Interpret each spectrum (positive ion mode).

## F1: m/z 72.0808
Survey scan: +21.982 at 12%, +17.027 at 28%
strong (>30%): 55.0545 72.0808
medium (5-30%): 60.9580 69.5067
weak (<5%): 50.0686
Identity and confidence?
Composition C4H10N+; not identified further. Estimated probability 1.00. Elutes at 1625 s. Energy setting: 30.
Peak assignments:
55.0545: C4H7+
72.0808: C4H10N+ (precursor)

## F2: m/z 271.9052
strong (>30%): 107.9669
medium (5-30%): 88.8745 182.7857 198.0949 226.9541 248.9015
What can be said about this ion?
Reads as inorganic or metal-containing ion. Estimated probability 0.80. Elutes at 1521 s. Energy setting: 30.

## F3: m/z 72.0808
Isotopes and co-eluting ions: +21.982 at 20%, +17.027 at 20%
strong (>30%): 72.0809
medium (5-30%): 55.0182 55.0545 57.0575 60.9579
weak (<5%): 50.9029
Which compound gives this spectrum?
Composition C4H10N+; not identified further. Elutes at 1578 s. Energy setting: 30.

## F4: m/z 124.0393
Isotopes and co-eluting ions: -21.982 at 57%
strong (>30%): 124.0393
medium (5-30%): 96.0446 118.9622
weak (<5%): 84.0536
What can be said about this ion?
Ion C6H6NO2+, likely [M+H]+ of C6H5NO2; structure open. Elutes at 1761 s. Energy setting: 30.

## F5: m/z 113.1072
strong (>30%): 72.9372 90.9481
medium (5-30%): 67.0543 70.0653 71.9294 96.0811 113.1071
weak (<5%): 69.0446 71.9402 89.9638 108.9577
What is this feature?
Reads as inorganic or metal-containing ion. Estimated probability 0.80. The spectrum may be mixed. Elutes at 1643 s. Energy setting: 30.

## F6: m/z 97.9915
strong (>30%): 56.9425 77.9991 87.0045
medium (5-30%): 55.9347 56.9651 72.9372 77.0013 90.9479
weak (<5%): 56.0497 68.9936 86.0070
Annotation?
Probably not a sample metabolite as such: magnesium adduct ion, MgC2H4NS+. Estimated probability 0.91. The spectrum may be mixed. Elutes at 1587 s. Energy setting: 30.

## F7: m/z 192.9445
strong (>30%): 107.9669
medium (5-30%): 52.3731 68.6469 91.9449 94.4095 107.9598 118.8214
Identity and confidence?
Reads as inorganic or metal-containing ion. A better scan would help confirm this. Estimated probability 0.78. Elutes at 1774 s. Energy setting: 30.

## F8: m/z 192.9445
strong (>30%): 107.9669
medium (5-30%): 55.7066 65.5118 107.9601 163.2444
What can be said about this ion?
Reads as inorganic or metal-containing ion. Estimated probability 0.80. Elutes at 1692 s. Energy setting: 30.

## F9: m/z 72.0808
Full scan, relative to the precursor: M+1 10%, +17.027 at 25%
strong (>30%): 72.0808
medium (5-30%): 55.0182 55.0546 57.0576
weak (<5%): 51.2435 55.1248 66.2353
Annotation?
Ion C4H10N+, likely [M+H]+ of C4H9N; structure open. Estimated probability 0.91. Elutes at 1530 s. Energy setting: 30.
Ranked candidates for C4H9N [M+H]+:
Pyrrolidine, C1CCNC1, p=0.35
butan-2-imine, CCC(C)=N, p=0.04
something else, p=0.61
Peak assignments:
55.0546: C4H7+
72.0808: C4H10N+ (precursor)

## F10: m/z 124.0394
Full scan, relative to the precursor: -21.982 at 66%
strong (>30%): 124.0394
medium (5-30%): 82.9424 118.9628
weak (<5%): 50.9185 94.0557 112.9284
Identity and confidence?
Tentative composition C6H6NO2+. Elutes at 1710 s. Energy setting: 30.

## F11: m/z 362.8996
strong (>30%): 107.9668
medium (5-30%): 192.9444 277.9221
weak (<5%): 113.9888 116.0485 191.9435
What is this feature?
Probably not a sample metabolite as such: salt cluster ion, N4O12Na5+. Estimated probability 0.97. Elutes at 1532 s. Energy setting: 30.

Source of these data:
Mass spectrometer: Thermo Q Exactive Orbitrap
Preparation in this study: Intestinal contents lysed in acetonitrile/methanol/ammonium bicarbonate, proteins precipitated with methanol, dried and reconstituted; RPLC positive mode on Hypersil Gold C18, Q Exactive HF Orbitrap, 30 min gradient.
Run type: pooled QC
This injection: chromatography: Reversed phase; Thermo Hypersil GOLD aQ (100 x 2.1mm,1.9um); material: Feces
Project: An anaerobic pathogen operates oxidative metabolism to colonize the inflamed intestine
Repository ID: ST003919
